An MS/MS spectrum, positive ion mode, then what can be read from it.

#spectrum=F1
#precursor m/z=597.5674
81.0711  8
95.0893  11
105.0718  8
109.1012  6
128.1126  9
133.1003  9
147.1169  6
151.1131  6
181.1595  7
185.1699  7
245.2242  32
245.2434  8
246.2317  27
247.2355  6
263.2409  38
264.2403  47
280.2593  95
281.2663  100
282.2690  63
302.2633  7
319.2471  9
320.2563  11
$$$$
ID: By mass alone: 147.1169 C11H15+, 109.1012 C8H13+. Retention 6.8 min.

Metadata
Source given for the study: unidentified soil organisms
Instrument: TripleTOF 5600
Method: positive mode, TripleTOF 5600
Material: soil
Study: Nitrogen deposition soil samples
Accession: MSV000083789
